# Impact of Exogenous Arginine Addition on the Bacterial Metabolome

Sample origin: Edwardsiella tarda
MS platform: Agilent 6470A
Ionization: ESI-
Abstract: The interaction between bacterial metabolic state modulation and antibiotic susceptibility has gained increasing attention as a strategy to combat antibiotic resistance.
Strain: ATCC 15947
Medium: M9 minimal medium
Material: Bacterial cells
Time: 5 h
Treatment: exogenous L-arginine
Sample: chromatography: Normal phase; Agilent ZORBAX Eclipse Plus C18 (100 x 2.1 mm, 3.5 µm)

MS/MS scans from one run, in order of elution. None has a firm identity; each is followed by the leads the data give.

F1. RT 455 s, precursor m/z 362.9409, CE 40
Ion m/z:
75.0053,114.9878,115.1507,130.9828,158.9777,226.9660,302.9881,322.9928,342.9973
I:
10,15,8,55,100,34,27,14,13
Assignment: Reads as inorganic or metal-containing ion. The spectrum may be mixed.

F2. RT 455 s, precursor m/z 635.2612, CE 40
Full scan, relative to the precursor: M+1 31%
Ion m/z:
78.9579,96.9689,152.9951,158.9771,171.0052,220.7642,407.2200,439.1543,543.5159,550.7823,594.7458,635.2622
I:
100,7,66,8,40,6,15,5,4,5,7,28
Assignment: Candidate ion formulas, none certain: C32H44O11P-, score 0.41; C25H48O16P-, score 0.11.

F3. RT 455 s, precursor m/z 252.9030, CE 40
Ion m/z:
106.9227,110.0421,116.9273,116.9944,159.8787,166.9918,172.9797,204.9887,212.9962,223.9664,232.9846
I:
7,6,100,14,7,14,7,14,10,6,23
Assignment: Reads as inorganic or metal-containing ion. The spectrum may be mixed.

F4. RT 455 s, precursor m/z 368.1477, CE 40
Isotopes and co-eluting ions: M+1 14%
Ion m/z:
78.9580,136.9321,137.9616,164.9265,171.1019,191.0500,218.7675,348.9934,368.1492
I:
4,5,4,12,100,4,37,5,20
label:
O3P-,-,-,-,C9H15O3-,-,-,-,precursor
Assignment: Tentatively the lipid LPE 9:1;O (C14H28NO8P, [M-H]-). This scan alone may not settle the call.

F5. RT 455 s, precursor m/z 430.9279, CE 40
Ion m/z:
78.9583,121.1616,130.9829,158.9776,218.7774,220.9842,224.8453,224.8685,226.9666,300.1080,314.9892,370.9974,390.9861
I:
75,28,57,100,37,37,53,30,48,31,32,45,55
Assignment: Reads as inorganic or metal-containing ion. The spectrum may be mixed.

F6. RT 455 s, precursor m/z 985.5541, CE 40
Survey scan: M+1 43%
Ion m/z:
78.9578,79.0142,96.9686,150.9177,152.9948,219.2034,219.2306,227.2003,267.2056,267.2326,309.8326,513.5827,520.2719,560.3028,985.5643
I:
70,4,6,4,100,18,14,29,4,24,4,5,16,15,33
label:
O3P-,-,H2O4P-,-,-,-,-,C14H27O2-,-,-,-,-,-,-,-
Assignment: Probably PE 18:1, C23H44NO8P, as [2M-H]-. Another ion of the same compound would help confirm this.

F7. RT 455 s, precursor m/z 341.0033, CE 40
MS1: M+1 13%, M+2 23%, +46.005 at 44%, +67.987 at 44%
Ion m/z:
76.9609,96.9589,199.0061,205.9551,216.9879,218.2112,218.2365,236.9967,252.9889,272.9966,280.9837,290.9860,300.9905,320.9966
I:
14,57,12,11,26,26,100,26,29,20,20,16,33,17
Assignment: Precursor loses HF to 320.9966, C2H4O2 to 280.9837.

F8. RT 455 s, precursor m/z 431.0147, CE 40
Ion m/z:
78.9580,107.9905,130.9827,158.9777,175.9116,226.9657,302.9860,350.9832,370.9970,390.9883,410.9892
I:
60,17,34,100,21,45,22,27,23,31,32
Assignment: Reads as inorganic or metal-containing ion. The spectrum may be mixed.

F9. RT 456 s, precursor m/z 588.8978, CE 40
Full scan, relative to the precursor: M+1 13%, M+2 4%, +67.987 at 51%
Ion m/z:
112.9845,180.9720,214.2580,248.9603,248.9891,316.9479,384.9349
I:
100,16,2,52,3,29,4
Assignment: Reads as inorganic or metal-containing ion.

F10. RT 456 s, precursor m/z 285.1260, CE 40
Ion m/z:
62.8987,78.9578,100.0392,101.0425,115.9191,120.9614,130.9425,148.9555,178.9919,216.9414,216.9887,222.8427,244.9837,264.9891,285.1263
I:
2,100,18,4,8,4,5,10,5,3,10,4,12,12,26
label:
-,O3P-,-,-,-,-,-,-,-,-,-,-,-,-,precursor
Assignment: Tentative composition C14H22O4P-. The spectrum may be mixed.
Ranked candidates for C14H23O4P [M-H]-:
- (4-octylphenyl) dihydrogen phosphate, CCCCCCCCc1ccc(OP(=O)(O)O)cc1: 0.07
- (2,4-ditert-butylphenyl) dihydrogen phosphate, CC(C)(C)c1ccc(OP(=O)(O)O)c(C(C)(C)C)c1: 0.06
- (3,5-ditert-butylphenyl) dihydrogen phosphate, CC(C)(C)c1cc(OP(=O)(O)O)cc(C(C)(C)C)c1: 0.03
- none of these: 0.84

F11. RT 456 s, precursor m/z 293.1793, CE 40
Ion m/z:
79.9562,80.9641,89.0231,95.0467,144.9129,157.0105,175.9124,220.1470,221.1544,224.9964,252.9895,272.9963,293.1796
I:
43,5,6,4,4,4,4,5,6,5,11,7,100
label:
-,HO3S-,C3H5O3-,-,-,-,-,-,-,-,-,-,precursor
Assignment: C14H29O4S-; most likely C14H30O4S as [M-H]-. No structure assigned. The spectrum may be mixed.
Ranked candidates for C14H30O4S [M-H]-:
- sodium-tetradecyl-sulfate, CCCCC(CC)CCC(CC(C)C)OS(=O)(=O)O: 0.20
- 1-hydroxytetradecane-1-sulfonic acid, CCCCCCCCCCCCCC(O)S(=O)(=O)O: 0.05
- 13-hydroxytetradecane-2-sulfonic acid, CC(O)CCCCCCCCCCC(C)S(=O)(=O)O: 0.04
- Myristyl sulfate, CCCCCCCCCCCCCCOS(=O)(=O)O: 0.04
- none of these: 0.67

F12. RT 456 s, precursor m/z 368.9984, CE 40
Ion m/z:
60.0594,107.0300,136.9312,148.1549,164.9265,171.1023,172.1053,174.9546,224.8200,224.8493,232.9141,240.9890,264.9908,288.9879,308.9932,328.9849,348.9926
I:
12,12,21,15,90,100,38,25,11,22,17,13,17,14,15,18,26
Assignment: No confident match or formula. The spectrum may be mixed.

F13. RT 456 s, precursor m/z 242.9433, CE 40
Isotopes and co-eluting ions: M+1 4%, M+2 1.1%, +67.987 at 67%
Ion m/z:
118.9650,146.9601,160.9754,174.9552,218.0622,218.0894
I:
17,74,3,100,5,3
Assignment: Candidate ion formulas, none certain: C4H5O8P2-, score 0.13.

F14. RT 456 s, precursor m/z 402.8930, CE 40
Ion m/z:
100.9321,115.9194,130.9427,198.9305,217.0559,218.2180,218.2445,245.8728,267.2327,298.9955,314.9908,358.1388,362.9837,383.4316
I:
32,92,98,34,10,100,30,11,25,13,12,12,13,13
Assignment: Reads as inorganic or metal-containing ion. The spectrum may be mixed.

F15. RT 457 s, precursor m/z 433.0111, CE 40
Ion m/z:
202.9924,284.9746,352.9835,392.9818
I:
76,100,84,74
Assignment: Reads as inorganic or metal-containing ion. The spectrum may be mixed.

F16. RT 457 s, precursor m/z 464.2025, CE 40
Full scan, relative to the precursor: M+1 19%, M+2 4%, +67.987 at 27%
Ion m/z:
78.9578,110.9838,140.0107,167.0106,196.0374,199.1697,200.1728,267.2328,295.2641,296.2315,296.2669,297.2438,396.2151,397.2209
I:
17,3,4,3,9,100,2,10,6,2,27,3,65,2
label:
O3P-,-,-,-,-,C12H23O2-,-,C17H31O2-,-,-,-,-,C17H35NO7P- (loss of CHNaO2),-
Assignment: Tentatively the lipid LPE 12:0 (C17H36NO7P, [M-H+HCOONa]-). Another ion of the same compound would help confirm this.
